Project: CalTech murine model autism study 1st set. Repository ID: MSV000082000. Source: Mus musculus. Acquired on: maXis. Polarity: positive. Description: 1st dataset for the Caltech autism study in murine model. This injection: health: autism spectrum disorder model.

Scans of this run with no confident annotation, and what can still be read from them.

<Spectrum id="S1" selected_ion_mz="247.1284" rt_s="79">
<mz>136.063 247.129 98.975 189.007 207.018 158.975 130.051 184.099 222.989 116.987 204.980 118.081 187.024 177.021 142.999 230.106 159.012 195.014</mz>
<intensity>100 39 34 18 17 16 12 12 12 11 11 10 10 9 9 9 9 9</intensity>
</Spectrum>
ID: Tentative composition C10H19N2O5+. This spectrum alone may not be enough to confirm it.

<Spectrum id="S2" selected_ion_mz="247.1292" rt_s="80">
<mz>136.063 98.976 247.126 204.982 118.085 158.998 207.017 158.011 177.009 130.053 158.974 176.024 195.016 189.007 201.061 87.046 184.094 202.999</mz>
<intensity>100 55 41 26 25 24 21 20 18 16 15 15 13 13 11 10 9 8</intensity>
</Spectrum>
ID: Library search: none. No confident formula. Low-mass fragments fit 118.085 C5H12NO2+.

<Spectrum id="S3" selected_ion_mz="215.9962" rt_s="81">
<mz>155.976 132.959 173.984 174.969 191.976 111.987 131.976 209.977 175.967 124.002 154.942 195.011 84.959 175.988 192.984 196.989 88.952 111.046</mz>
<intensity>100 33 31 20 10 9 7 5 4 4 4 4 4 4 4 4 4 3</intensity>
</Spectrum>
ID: Reads as inorganic or metal-containing ion. (p = 0.80)

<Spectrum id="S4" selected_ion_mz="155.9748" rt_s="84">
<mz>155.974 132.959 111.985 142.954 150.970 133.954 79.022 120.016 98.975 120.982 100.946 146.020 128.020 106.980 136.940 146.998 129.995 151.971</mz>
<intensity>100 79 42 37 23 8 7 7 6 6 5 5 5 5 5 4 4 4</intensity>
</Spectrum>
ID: Reads as inorganic or metal-containing ion. (p = 0.80)

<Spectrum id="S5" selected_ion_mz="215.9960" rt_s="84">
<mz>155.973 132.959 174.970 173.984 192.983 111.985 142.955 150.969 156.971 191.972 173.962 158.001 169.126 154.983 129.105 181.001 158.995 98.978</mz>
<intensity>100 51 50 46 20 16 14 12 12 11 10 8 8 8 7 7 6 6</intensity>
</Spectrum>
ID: Reads as inorganic or metal-containing ion. (p = 0.80)

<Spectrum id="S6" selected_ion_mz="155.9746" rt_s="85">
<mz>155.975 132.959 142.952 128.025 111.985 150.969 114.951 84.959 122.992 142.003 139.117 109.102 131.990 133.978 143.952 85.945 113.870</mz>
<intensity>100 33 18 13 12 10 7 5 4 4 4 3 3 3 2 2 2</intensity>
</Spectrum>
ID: Reads as inorganic or metal-containing ion. This scan alone may not settle the call. (p = 0.78)

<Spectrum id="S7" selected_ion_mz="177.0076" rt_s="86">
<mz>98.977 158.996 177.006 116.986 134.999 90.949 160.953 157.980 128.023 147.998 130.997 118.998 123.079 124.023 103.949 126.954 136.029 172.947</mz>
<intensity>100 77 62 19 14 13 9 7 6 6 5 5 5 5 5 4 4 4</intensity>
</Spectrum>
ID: Reads as inorganic or metal-containing ion. (p = 0.80)

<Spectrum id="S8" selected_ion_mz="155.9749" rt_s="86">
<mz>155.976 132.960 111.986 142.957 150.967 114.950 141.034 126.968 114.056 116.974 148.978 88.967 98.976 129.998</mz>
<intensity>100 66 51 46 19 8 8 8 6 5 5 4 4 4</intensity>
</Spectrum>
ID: Reads as inorganic or metal-containing ion. (p = 0.80)

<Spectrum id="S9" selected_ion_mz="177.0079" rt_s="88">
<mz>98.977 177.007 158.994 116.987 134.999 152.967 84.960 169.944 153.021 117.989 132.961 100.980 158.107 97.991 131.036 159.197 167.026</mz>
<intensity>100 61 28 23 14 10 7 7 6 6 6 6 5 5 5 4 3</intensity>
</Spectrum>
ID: Reads as inorganic or metal-containing ion. (p = 0.80)

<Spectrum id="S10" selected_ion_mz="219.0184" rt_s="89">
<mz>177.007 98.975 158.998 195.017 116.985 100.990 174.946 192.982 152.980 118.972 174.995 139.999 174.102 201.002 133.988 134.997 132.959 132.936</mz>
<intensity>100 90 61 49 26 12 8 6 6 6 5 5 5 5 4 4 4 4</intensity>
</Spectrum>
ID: Reads as metal adduct ion. (p = 0.79)

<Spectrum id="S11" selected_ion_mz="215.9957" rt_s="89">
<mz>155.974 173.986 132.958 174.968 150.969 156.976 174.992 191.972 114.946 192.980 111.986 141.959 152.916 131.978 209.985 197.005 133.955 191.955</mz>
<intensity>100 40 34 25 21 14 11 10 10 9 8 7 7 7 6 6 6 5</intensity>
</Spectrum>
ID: Reads as inorganic or metal-containing ion. (p = 0.80)

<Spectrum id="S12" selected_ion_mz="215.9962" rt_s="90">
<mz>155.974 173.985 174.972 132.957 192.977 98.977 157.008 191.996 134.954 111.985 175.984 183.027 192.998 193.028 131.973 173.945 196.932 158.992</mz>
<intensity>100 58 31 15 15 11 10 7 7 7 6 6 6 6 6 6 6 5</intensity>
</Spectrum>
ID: Tentative composition C7H6NO5S+. (p = 0.74).
Fragment ions: 98.977 = C3HNOS+•; 111.985 = C4H2NOS+; 173.985 = C5H4NO4S+ (C2H2O lost)

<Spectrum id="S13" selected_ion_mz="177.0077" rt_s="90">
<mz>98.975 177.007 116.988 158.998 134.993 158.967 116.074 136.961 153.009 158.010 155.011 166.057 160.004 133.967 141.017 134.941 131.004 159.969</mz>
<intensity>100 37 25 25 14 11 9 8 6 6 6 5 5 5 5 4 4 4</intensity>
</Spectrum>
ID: Reads as inorganic or metal-containing ion. (p = 0.80)

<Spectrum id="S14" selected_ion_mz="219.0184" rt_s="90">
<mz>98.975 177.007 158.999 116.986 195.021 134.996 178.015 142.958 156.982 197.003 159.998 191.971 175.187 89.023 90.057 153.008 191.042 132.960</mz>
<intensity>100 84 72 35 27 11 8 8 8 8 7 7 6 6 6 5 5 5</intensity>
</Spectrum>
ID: Reads as metal adduct ion. (p = 0.79)

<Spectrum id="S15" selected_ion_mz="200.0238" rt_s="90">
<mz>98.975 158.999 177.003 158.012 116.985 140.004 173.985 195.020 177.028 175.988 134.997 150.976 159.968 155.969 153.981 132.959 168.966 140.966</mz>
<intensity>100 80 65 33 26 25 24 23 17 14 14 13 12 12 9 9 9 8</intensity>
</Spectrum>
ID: Probably not a sample metabolite as such: calcium adduct ion, CaC6H10NO4+. (p = 0.97)
